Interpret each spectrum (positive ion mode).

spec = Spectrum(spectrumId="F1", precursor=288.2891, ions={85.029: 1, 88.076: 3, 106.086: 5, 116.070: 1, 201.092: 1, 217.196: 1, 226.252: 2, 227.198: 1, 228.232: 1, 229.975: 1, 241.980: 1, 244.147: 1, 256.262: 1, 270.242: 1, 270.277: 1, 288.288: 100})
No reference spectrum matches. Formula: undetermined. Low-mass fragments fit 106.086 C4H12NO2+, 88.076 C4H10NO+, 85.029 C4H5O2+. Retention time: 78 s. CE 25.

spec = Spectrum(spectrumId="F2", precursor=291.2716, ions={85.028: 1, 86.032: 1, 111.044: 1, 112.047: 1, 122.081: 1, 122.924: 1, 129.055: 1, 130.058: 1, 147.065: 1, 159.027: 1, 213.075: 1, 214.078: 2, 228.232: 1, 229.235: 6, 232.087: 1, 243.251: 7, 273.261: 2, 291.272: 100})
Tentative composition C16H36NO3+. The selected precursor is its M+1 isotope peak. Retention time: 79 s. CE 25.

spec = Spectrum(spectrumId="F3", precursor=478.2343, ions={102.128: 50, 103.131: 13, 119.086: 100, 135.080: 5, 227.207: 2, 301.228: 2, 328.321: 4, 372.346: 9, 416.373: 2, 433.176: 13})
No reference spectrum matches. Formula: undetermined. Low-mass fragments fit 119.086 C9H11+, 102.128 C6H16N+. Retention time: 82 s. CE 25.

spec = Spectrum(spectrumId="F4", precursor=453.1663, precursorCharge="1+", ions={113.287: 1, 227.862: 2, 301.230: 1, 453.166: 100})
Composition C24H30KO6+; not identified further. Another ion of the same compound would help confirm this. Retention time: 83 s. CE 25.

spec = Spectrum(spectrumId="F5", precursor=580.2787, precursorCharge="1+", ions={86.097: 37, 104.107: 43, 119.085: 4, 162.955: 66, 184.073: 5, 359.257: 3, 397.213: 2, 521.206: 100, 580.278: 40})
A weak lead: LPC 20:5, C28H48NO7P, [M+K]+. Retention time: 83 s. CE 25.
Peaks:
  580.278 = C28H48KNO7P+ precursor
  521.206 = C25H39KO7P+ loss of C3H9N
  162.955 = C2H5KO4P+
  119.085 = C9H11+
  104.107 = C5H14NO+
  86.097 = C5H12N+

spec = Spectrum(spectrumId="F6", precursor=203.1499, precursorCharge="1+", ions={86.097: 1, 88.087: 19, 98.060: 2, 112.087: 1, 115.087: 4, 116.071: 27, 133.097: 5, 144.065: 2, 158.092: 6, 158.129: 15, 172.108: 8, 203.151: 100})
Tentatively Symmetric dimethylarginine, CN=C(NC)NCCCC(N)C(=O)O (C8H18N4O2, [M+H]+). Class: Carboxylic acids and derivatives. Retention time: 83 s. CE 25.
Peaks:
  203.151 = C8H19N4O2+ precursor
  172.108 = C7H14N3O2+ loss of CH5N
  158.129 = C7H16N3O+ loss of CH3NO
  158.092 = C6H12N3O2+ loss of C2H7N
  133.097 = C5H13N2O2+ loss of C3H6N2
  116.071 = C5H10NO2+ loss of C3H9N3
  115.087 = C5H11N2O+ loss of C3H8N2O
  98.060 = C5H8NO+
  88.087 = C3H10N3+
Ranked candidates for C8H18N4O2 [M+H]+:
  0.51 Symmetric dimethylarginine, CN=C(NC)NCCCC(N)C(=O)O
  0.12 N,N-dimethylarginine, [H]N=C(NCCCC(N)C(=O)O)N(C)C
  0.37 not listed

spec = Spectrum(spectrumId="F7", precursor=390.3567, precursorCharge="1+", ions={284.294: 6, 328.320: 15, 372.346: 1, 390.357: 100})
Composition C22H48NO4+; not identified further. A better scan would help confirm this. Retention time: 84 s. CE 25.

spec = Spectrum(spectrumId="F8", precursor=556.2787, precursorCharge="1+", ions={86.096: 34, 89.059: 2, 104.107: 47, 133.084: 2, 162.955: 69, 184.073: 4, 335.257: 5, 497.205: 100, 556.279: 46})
Likely the lipid LPC 18:3 (C26H48NO7P, [M+K]+). Another ion of the same compound would help confirm this. Retention time: 84 s. CE 25.
Peaks:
  556.279 = C26H48KNO7P+ precursor
  497.205 = C23H39KO7P+ loss of C3H9N
  162.955 = C2H5KO4P+
  104.107 = C5H14NO+
  86.096 = C5H12N+

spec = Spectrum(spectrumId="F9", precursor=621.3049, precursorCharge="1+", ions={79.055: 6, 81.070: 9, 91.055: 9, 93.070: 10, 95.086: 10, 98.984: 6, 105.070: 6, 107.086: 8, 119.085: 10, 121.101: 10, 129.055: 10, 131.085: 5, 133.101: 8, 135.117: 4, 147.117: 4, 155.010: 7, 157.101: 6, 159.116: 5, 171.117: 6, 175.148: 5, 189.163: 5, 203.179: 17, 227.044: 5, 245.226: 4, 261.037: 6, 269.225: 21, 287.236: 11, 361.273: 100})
Composition C29H50O12P+; not identified further. Retention time: 85 s. CE 25.

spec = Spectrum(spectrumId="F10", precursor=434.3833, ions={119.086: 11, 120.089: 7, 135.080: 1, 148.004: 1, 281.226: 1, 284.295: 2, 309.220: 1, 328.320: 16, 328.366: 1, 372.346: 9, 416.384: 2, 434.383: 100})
Tentative composition C24H52NO5+. Retention time: 86 s. CE 25.

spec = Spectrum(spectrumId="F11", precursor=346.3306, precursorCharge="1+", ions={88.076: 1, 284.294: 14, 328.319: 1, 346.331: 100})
Composition C20H44NO3+; not identified further. Retention time: 86 s. CE 25.

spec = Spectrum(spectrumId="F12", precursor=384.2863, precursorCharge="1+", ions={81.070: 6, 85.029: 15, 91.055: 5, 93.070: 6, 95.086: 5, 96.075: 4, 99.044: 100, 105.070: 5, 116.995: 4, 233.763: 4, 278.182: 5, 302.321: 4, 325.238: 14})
Tentatively 2-[2-(2-hydroxyethoxy)ethyl-tetradecylamino]ethanol, CCCCCCCCCCCCCCN(CCO)CCOCCO or a related isomer (C20H43NO3, [M+K]+). Class: Organonitrogen compounds. Another ion of the same compound would help confirm this. Retention time: 87 s. CE 25.
Peaks:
  105.070 = C8H9+
  99.044 = C5H7O2+
  95.086 = C7H11+
  93.070 = C7H9+
  91.055 = C7H7+
  85.029 = C4H5O2+
  81.070 = C6H9+

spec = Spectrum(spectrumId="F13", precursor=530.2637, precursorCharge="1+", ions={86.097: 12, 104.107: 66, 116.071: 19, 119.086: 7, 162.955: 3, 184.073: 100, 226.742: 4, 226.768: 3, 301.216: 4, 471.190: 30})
A weak lead: LPC 16:2, C24H46NO7P, [M+K]+. Another ion of the same compound would help confirm this. Retention time: 87 s. CE 25.
Peaks:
  119.086 = C9H11+
  116.071 = C5H10NO2+
  104.107 = C5H14NO+
  86.097 = C5H12N+

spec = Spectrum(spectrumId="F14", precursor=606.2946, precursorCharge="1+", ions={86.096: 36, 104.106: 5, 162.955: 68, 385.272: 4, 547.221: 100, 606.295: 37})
Likely the lipid LPC 22:6 (C30H50NO7P, [M+K]+). Another ion of the same compound would help confirm this. Retention time: 88 s. CE 25.
Peaks:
  606.295 = C30H50KNO7P+ precursor
  547.221 = C27H41KO7P+ loss of C3H9N
  162.955 = C2H5KO4P+
  86.096 = C5H12N+

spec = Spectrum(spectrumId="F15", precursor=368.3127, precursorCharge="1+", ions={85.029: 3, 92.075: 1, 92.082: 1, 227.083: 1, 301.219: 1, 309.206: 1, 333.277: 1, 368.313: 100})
Composition C20H43NNaO3+; not identified further. Another ion of the same compound would help confirm this. Retention time: 88 s. CE 25.

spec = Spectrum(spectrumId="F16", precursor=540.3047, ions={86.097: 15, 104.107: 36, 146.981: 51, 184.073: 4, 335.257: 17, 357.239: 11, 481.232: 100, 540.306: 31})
A weak lead: LPC 18:3, C26H48NO7P, [M+Na]+. Retention time: 88 s. CE 25.
Peaks:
  540.306 = C26H48NNaO7P+ precursor
  481.232 = C23H39NaO7P+ loss of C3H9N
  146.981 = C2H5NaO4P+
  104.107 = C5H14NO+
  86.097 = C5H12N+

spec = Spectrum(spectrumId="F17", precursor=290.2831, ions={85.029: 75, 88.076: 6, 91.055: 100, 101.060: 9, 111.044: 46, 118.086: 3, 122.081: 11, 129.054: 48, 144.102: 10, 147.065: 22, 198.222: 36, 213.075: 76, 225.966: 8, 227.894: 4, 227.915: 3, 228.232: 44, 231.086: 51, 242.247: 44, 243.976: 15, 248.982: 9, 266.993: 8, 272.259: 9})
Tentative composition C20H36N+. The spectrum may be mixed. Retention time: 88 s. CE 25.

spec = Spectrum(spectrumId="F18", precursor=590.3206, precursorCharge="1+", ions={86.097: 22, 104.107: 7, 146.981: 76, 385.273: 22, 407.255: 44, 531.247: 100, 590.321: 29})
Likely the lipid LPC 22:6 (C30H50NO7P, [M+Na]+). Retention time: 89 s. CE 25.
Peaks:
  590.321 = C30H50NNaO7P+ precursor
  531.247 = C27H41NaO7P+ loss of C3H9N
  146.981 = C2H5NaO4P+
  104.107 = C5H14NO+
  86.097 = C5H12N+

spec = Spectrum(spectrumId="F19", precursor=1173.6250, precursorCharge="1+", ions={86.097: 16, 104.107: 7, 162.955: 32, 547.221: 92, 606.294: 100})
Tentative composition C60H100KN2O14P2+. Another ion of the same compound would help confirm this. Some main peaks are unassigned, so the spectrum may be mixed. Retention time: 89 s. CE 25.

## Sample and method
MS platform: Thermo Q Exactive Plus Orbitrap
Sample: run type: pooled QC; method: positive mode, reversed phase C18; material: Liver; chromatography: Reversed phase; ACQUITY UPLC CSH C18 (100 x 2.1mm,1.7um)
Data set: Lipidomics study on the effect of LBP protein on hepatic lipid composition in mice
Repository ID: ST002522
